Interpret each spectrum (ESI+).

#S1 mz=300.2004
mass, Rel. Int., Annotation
50.0402, 2, 
50.9924, 3, 
61.0401, 8, 
68.8796, 3, 
76.9826, 2, 
87.9496, 3, 
89.0596, 100, C4H9O2+ from *CCOCCO
90.1152, 3, 
93.9561, 3, 
111.0741, 3, 
133.0858, 57, C6H13O3+ from *CCOCCOCCO
177.1121, 15, 
210.0441, 6, 
254.0327, 6, 
272.0367, 3, 
283.1741, 31, C12H27O7+ (loss of NH3)
ID: [M+NH4]+ of C12H26O7, probably Hexaethylene glycol, OCCOCCOCCOCCOCCOCCO. Likely class: Organooxygen compounds. Confidence 0.75. tR 1.4 min.
Possible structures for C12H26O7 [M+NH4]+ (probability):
  0.75 Hexaethylene glycol, OCCOCCOCCOCCOCCOCCO
  0.25 not listed

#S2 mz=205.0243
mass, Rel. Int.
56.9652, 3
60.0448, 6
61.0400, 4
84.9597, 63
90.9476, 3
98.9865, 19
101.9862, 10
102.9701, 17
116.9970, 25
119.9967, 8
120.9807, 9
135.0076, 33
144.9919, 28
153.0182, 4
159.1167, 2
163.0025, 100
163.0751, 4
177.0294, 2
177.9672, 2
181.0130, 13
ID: Probably not a sample metabolite as such: calcium adduct ion, CaC3H9N4O4+. Confidence 0.82. tR 1.5 min.

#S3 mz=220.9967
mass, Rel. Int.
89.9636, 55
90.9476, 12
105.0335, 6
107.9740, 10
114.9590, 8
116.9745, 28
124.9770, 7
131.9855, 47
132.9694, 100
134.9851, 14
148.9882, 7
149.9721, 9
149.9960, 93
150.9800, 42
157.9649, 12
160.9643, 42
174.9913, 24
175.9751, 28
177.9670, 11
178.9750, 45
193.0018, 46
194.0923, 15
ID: Reads as inorganic or metal-containing ion. Confidence 0.80. tR 1.5 min.

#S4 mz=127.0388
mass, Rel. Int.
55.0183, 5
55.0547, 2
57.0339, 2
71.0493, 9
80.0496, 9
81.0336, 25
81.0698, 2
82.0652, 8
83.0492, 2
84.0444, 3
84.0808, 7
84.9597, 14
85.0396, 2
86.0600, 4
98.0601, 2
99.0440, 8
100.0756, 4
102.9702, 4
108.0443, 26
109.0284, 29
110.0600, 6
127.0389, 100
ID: Losses from the precursor: H2O to 109.0284, CO to 99.0440, CH2O2 to 81.0336. By mass alone: 85.0396 C3H5N2O+, 83.0492 C5H7O+, 81.0336 C5H5O+, 71.0493 C4H7O+, 57.0339 C3H5O+, 55.0547 C4H7+, 55.0183 C3H3O+. tR 1.6 min.

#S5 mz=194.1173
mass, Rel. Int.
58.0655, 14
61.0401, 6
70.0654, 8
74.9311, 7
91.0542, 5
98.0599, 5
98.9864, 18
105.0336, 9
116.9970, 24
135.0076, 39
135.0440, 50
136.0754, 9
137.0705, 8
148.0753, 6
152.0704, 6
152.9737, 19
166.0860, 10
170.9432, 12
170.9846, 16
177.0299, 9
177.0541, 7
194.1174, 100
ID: The ion is C11H16NO2+. tR 1.6 min.

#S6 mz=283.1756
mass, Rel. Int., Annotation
53.0640, 3, 
58.0232, 3, 
61.0400, 99, 
89.0597, 100, C4H9O2+
112.0577, 4, 
133.0860, 47, C6H13O3+
150.0775, 5, 
151.0383, 4, 
158.1527, 4, 
177.1120, 10, C8H17O4+
224.0291, 4, 
238.0773, 6, 
239.1500, 5, C10H23O6+ (loss of C2H4O)
ID: [M+H]+ of C12H26O7; best candidate, uncertain: Hexaethylene glycol, OCCOCCOCCOCCOCCOCCO. A better scan would help confirm this. Confidence 0.52. tR 1.4 min.
Possible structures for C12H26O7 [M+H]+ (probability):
  0.52 Hexaethylene glycol, OCCOCCOCCOCCOCCOCCO
  0.48 not listed

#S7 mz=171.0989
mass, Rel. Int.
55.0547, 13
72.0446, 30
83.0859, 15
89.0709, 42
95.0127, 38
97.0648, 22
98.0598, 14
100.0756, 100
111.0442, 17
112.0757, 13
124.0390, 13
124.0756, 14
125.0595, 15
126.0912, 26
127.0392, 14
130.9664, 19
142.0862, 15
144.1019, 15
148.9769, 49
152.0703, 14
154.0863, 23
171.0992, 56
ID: The ion is C7H16NaO3+. Another ion of the same compound would help confirm this. Much of the strong signal is not assigned to this ion. tR 1.4 min.

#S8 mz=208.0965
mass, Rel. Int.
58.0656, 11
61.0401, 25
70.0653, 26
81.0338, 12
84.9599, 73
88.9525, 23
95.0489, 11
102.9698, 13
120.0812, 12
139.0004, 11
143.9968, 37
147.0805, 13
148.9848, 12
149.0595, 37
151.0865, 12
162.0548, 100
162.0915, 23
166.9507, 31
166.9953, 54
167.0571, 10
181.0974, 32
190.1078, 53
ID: Ion formula probably C11H14NO3+. This spectrum alone may not be enough to confirm it. tR 1.5 min.

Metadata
Instrument: Q Exactive
Run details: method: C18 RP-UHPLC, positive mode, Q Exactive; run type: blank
Title: IIN - Seed Urine Data
Tags: Urine, Diabetes, Human
